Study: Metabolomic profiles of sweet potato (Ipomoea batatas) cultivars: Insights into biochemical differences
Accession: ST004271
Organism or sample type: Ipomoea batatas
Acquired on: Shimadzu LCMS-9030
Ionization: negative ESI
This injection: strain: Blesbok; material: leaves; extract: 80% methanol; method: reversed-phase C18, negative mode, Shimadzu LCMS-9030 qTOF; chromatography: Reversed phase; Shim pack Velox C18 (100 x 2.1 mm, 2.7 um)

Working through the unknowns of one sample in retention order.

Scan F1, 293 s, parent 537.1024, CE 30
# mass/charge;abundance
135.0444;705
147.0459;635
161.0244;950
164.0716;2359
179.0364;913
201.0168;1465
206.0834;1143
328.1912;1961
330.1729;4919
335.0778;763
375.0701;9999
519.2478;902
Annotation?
[M+Na-2H]- of C25H24O12, probably 3,4-di-O-caffeoylquinic acid, O=C(C=Cc1ccc(O)c(O)c1)OC1CC(O)(C(=O)O)CC(O)C1OC(=O)C=Cc1ccc(O)c(O)c1. Class: Organooxygen compounds. Another ion of the same compound would help confirm this. Confidence 0.74. The spectrum may be mixed.
Fragment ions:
- 335.0778 C16H15O8-
- 201.0168 C9H6NaO4-
- 161.0244 C9H5O3- from *C(=O)C=Cc1ccc(O)c(O)c1
- 147.0459 C9H7O2-
- 135.0444 C8H7O2- from *C=Cc1ccc(O)c(O)c1

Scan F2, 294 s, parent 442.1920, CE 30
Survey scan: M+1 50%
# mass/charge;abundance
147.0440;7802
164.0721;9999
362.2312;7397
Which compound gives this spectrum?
Ion C21H32NO7S-, likely [M-H]- of C21H33NO7S; structure open. A better scan would help confirm this. Confidence 0.78.
Fragment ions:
- 164.0721 C9H10NO2-
- 147.0440 C9H7O2-
Ranked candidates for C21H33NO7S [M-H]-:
- O=C(CCCCCCCCCCCOS(=O)(=O)O)NC(Cc1ccccc1)C(=O)O (in silico) (15%)
- other (85%)

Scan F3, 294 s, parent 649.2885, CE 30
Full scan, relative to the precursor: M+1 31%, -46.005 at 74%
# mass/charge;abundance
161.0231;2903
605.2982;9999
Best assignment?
Composition C33H45O13-; not identified further. Confidence 0.99.
Fragment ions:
- 605.2982 C32H45O11- loss of CO2

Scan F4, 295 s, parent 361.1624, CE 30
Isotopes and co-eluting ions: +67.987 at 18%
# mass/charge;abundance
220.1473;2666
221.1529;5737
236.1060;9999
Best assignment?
Best ion formula, uncertain: C18H26NaO6-. Another ion of the same compound would help confirm this. Confidence 0.68.
Fragment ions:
- 236.1060 C13H16O4-•
- 221.1529 C12H22NaO2- loss of C6H4O4
- 220.1473 C14H20O2-•

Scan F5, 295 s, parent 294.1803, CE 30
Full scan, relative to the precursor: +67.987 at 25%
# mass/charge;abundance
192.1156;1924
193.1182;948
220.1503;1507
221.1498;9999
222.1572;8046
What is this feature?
Composition C17H25O4-; not identified further. What was isolated is the M+1 isotope of that ion.

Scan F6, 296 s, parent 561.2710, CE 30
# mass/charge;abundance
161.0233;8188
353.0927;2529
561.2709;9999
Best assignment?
Best ion formula, uncertain: C30H41O10-. A better scan would help confirm this. Confidence 0.83.
Fragment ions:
- 561.2709 C30H41O10- precursor
- 161.0233 C9H5O3-

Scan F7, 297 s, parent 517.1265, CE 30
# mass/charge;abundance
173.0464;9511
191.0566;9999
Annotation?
[M-H]- of C25H24O12; best candidate, uncertain: 3,4-di-O-caffeoylquinic acid, O=C(C=Cc1ccc(O)c(O)c1)OC1CC(O)(C(=O)O)CC(O)C1OC(=O)C=Cc1ccc(O)c(O)c1. What was isolated is the M+2 isotope of that ion. Confidence 0.55.

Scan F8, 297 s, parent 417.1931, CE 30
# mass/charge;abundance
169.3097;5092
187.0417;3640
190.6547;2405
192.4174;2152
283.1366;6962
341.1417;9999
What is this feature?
Composition C23H29O7-; not identified further. A better scan would help confirm this.

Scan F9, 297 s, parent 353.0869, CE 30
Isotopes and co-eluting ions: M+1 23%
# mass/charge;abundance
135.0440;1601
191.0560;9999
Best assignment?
[M-H]- of C16H18O9, probably Chlorogenic Acid, O=C(C=Cc1ccc(O)c(O)c1)OC1CC(O)(C(=O)O)CC(O)C1O. Confidence 0.78.
Fragment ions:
- 191.0560 C7H11O6- quinate
Ranked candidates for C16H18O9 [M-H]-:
- Chlorogenic Acid, O=C(C=Cc1ccc(O)c(O)c1)OC1CC(O)(C(=O)O)CC(O)C1O (78%)
- Cryptochlorogenic acid, O=C(C=Cc1ccc(O)c(O)c1)OC1C(O)CC(O)(C(=O)O)CC1O (7%)
- 1-Caffeoylquinic acid, O=C(C=Cc1ccc(O)c(O)c1)OC1(C(=O)O)CC(O)C(O)C(O)C1 (4%)
- other (11%)

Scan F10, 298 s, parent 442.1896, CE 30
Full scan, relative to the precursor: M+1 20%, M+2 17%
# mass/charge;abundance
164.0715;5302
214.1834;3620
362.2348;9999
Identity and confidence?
Ion C21H32NO7S-, likely [M-H]- of C21H33NO7S; structure open. Confidence 0.84.
Fragment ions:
- 362.2348 C21H32NO4- loss of SO3
- 164.0715 C9H10NO2-
Ranked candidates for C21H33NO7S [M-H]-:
- O=C(CCCCCCCCCCCOS(=O)(=O)O)NC(Cc1ccccc1)C(=O)O (in silico) (21%)
- other (79%)

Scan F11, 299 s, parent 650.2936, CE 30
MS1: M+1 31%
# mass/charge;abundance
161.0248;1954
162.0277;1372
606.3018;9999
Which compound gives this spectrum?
Best ion formula, uncertain: C33H45O13-. What was isolated is the M+1 isotope of that ion.

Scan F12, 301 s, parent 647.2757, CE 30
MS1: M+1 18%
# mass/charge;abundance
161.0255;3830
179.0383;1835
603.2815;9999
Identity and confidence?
Best ion formula, uncertain: C33H43O13-. A better scan would help confirm this. Confidence 0.80.
Fragment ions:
- 603.2815 C32H43O11- loss of CO2

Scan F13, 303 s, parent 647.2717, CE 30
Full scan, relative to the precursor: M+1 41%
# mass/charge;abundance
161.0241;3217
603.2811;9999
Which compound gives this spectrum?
Ion C33H43O13-, likely [M-H]- of C33H44O13; structure open. Confidence 0.97.
Fragment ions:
- 603.2811 C32H43O11- loss of CO2
- 161.0241 C9H5O3-

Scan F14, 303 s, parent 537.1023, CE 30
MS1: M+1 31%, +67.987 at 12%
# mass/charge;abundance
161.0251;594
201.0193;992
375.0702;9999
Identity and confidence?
[M+Na-2H]- of C25H24O12, probably 3,4-di-O-caffeoylquinic acid, O=C(C=Cc1ccc(O)c(O)c1)OC1CC(O)(C(=O)O)CC(O)C1OC(=O)C=Cc1ccc(O)c(O)c1. Class: Organooxygen compounds. Another ion of the same compound would help confirm this. Confidence 0.74.
Fragment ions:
- 161.0251 C9H5O3- from *C(=O)C=Cc1ccc(O)c(O)c1

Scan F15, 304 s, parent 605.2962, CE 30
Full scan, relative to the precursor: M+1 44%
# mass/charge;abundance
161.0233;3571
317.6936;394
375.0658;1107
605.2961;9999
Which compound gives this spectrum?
Best ion formula, uncertain: C32H45O11-. A better scan would help confirm this. Confidence 0.75.
Fragment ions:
- 605.2961 C32H45O11- precursor
- 161.0233 C9H5O3-
